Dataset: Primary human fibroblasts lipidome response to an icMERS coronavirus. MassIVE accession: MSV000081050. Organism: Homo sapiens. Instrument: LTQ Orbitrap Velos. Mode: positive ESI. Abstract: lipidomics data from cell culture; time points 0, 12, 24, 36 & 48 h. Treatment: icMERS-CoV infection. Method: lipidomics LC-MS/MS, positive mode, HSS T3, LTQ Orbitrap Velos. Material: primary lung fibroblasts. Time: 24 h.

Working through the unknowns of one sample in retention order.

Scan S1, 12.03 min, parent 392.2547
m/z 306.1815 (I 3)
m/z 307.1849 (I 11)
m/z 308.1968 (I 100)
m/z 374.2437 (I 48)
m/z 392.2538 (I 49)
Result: Composition C21H34N3O4+; not identified further. Class: Benzene and substituted derivatives. This scan alone may not settle the call.
Annotated peaks: 392.2538: precursor; 374.2437: C21H32N3O3+ (loss of H2O); 308.1968: C16H26N3O3+ (loss of C5H8O)

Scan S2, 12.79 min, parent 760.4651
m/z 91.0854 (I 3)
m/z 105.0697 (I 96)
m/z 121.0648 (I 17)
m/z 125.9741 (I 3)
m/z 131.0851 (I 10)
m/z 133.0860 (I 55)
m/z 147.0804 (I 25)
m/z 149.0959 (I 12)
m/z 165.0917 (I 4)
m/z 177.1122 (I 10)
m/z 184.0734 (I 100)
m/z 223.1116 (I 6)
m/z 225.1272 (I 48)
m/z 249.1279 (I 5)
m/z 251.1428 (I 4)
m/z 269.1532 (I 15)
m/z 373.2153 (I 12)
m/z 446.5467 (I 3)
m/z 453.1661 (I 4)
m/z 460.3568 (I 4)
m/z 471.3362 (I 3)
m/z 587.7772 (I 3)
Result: Small ions: 133.0860 C6H13O3+, 131.0851 C10H11+, 121.0648 C8H9O+, 105.0697 C8H9+. Commonly read as 133.0860 (polyethylene glycol unit), though other structures fit. Formula: undetermined. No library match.

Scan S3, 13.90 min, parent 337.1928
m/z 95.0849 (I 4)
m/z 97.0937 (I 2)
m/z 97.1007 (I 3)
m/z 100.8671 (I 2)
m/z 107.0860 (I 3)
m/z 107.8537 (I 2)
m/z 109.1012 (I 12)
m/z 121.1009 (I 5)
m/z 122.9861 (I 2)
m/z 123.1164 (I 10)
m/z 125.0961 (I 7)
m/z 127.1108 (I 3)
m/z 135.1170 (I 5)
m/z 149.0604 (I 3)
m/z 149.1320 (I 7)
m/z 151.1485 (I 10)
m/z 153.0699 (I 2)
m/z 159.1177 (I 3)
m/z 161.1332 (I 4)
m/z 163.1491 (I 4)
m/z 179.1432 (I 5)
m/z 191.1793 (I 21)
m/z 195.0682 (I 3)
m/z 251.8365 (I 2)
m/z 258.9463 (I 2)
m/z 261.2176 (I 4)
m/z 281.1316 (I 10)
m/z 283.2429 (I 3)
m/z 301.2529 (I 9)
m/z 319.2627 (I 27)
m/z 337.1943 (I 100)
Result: Small ions: 161.1332 C12H17+, 159.1177 C12H15+, 151.1485 C11H19+, 149.1320 C11H17+, 135.1170 C10H15+, 125.0961 C8H13O+, 123.1164 C9H15+, 121.1009 C9H13+, 109.1012 C8H13+, 107.0860 C8H11+, 97.1007 C7H13+, 95.0849 C7H11+. Formula: undetermined. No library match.

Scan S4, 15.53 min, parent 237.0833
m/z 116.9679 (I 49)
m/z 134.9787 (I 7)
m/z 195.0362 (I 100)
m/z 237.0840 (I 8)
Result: Probably not a sample metabolite as such: calcium adduct ion, CaC8H21O3S+.

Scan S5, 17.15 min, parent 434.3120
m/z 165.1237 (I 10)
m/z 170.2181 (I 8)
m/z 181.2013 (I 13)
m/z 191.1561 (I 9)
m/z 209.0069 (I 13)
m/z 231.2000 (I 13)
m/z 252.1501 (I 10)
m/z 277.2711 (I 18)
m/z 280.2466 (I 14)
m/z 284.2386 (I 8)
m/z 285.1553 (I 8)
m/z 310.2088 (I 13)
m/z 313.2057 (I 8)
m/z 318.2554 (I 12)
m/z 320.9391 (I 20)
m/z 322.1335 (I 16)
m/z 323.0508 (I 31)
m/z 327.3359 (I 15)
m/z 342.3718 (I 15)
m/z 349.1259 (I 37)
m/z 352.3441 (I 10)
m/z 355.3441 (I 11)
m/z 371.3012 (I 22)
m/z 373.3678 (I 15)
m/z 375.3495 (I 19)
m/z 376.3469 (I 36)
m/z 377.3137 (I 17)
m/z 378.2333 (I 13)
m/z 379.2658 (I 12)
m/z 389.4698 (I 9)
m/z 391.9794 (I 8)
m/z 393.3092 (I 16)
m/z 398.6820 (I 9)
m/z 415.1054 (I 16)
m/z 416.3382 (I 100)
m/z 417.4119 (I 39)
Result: Small ions: 165.1237 C6H17N2O3+. Formula: undetermined. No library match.

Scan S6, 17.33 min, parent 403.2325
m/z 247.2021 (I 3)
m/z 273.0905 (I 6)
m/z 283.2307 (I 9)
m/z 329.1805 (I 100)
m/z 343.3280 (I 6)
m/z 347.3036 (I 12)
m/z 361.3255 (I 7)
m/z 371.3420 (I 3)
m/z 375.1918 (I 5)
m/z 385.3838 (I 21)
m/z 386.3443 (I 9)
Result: Ion formula probably C20H35O8+. This scan alone may not settle the call. Some main peaks are unassigned, so the spectrum may be mixed.

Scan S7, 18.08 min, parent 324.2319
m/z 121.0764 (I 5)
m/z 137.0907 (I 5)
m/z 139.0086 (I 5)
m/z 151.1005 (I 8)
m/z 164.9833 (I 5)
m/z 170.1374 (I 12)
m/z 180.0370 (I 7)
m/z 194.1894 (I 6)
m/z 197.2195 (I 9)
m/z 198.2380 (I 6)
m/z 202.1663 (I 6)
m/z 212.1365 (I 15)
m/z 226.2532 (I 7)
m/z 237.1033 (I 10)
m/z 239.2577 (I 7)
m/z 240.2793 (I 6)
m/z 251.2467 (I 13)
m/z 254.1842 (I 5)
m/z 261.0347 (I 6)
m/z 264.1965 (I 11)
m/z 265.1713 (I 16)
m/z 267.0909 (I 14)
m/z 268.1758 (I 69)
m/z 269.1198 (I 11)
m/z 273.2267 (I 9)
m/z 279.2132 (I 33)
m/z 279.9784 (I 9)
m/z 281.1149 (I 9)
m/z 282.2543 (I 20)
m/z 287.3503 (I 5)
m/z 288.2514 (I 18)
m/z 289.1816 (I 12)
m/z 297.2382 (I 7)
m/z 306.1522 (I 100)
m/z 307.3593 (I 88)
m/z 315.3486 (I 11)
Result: Composition C22H30NO+; not identified further. This scan alone may not settle the call. Some main peaks are unassigned, so the spectrum may be mixed.

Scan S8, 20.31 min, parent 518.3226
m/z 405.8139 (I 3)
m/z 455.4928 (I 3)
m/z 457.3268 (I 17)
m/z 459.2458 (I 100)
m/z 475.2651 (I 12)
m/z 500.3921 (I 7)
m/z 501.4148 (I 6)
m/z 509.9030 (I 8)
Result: Ion formula probably C24H50NNaO7P+.

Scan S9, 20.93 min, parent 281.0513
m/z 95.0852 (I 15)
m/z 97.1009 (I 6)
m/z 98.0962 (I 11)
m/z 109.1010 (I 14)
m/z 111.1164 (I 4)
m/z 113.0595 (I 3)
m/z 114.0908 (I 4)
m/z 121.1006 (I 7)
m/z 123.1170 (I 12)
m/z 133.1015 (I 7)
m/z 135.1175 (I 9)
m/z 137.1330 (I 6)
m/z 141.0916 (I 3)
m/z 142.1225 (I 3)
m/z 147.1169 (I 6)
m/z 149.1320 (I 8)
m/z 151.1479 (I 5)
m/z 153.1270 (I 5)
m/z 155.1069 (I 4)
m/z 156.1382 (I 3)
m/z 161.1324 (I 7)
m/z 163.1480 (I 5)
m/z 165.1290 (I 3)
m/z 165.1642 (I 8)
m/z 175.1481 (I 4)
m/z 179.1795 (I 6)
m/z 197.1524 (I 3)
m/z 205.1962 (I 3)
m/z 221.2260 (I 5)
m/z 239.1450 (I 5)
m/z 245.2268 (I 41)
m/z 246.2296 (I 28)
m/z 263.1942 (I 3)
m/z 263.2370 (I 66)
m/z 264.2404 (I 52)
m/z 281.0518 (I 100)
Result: Small ions: 98.0962 C6H12N+. Formula: undetermined. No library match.

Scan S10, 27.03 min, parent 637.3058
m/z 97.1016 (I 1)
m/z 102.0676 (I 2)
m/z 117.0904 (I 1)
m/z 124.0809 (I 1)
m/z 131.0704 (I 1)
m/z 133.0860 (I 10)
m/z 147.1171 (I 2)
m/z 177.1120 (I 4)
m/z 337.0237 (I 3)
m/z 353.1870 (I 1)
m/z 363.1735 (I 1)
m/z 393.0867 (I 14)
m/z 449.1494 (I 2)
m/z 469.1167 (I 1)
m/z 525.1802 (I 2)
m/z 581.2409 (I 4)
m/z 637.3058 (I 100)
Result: Small ions: 147.1171 C11H15+, 133.0860 C6H13O3+. Commonly read as 133.0860 (polyethylene glycol unit), though other structures fit. Formula: undetermined. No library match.

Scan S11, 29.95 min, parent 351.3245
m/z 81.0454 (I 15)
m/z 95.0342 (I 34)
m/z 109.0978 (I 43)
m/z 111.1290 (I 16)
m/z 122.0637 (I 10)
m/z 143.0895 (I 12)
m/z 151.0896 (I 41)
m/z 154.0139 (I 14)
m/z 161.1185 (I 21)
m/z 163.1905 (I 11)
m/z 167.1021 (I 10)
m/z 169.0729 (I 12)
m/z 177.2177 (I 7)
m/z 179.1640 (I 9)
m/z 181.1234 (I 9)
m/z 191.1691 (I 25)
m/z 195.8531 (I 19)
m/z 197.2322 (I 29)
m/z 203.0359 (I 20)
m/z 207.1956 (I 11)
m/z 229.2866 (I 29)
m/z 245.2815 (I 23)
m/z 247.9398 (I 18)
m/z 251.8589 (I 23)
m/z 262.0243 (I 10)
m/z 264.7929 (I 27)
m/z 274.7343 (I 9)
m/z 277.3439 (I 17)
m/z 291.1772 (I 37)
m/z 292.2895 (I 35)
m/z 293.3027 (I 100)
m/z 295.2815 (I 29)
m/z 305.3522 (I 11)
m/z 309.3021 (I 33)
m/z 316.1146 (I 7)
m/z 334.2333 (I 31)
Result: Small ions: 81.0454 C4H5N2+. Formula: undetermined. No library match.

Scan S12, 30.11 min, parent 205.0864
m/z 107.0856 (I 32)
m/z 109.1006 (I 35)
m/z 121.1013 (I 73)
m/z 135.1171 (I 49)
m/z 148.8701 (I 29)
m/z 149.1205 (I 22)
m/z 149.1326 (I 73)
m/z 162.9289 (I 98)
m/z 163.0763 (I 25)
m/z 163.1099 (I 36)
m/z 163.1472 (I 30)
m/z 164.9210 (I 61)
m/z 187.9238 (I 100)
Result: Precursor loses C2H2O to 163.0763. Small ions: 107.0856 C8H11+. Formula: undetermined. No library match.

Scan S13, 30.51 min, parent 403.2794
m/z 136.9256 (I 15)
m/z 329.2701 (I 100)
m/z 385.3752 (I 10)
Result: Formula candidates: C20H39N2O6+ 0.20. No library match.

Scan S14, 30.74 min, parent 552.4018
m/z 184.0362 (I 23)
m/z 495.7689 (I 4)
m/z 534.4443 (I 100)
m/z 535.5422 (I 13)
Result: Ion formula probably C28H59NO7P+. Some main peaks are unassigned, so the spectrum may be mixed.

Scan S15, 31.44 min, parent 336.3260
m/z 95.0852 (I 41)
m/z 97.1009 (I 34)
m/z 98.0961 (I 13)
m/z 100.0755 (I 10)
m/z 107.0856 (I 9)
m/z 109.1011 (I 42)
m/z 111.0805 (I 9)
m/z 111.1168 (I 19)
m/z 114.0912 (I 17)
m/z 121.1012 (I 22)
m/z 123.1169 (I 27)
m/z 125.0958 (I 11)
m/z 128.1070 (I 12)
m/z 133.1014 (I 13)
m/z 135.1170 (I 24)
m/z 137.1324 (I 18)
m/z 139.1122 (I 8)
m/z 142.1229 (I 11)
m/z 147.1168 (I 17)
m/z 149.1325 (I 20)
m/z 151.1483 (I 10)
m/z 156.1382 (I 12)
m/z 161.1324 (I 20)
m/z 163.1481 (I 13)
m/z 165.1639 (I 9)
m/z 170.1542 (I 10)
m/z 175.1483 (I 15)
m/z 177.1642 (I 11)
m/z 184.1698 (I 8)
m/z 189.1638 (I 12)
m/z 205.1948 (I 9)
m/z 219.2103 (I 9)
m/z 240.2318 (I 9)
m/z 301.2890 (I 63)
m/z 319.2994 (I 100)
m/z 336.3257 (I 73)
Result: Tentatively the lipid FA 22:2 amide (C22H41NO, [M+H]+).
Annotated peaks: 336.3257: precursor; 319.2994: C22H39O+ (loss of NH3); 301.2890: C22H37+ (loss of H2O + NH3); 240.2318: C15H30NO+ (loss of C7H12); 219.2103: C16H27+ (loss of C6H15NO); 205.1948: C15H25+ (loss of C7H17NO); 184.1698: C11H22NO+ (loss of C11H20); 177.1642: C13H21+ (loss of C9H21NO); 175.1483: C13H19+ (loss of C9H23NO); 170.1542: C10H20NO+ (loss of C12H22); 165.1639: C12H21+ (loss of C10H21NO); 163.1481: C12H19+ (loss of C10H23NO); 161.1324: C12H17+ (loss of C10H25NO); 156.1382: C9H18NO+ (loss of C13H24); 151.1483: C11H19+ (loss of C11H23NO); 149.1325: C11H17+ (loss of C11H25NO); 147.1168: C11H15+ (loss of C11H27NO); 142.1229: C8H16NO+ (loss of C14H26); 139.1122: C9H15O+ (loss of C13H27N); 137.1324: C10H17+ (loss of C12H25NO); 135.1170: C10H15+; 133.1014: C10H13+; 128.1070: C7H14NO+; 125.0958: C8H13O+; 123.1169: C9H15+; 121.1012: C9H13+; 114.0912: C6H12NO+; 111.1168: C8H15+; 111.0805: C7H11O+; 109.1011: C8H13+; 107.0856: C8H11+; 100.0755: C5H10NO+; 98.0961: C6H12N+; 97.1009: C7H13+; 95.0852: C7H11+

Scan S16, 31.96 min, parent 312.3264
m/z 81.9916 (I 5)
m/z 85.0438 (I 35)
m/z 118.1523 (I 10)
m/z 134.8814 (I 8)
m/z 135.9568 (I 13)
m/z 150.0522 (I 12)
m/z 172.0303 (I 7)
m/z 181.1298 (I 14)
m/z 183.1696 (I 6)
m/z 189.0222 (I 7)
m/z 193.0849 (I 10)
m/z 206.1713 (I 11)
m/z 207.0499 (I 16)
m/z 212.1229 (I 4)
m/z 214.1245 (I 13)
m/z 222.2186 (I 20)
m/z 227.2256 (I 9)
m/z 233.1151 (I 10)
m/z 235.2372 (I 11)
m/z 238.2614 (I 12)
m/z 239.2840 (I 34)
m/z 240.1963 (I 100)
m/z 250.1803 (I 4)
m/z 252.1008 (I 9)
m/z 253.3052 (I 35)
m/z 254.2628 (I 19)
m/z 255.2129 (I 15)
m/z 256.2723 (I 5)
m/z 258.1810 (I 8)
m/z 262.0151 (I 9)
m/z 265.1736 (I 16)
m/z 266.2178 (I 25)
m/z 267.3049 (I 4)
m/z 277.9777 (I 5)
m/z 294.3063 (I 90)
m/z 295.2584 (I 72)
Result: Ion formula probably C20H42NO+. Some main peaks are unassigned, so the spectrum may be mixed.
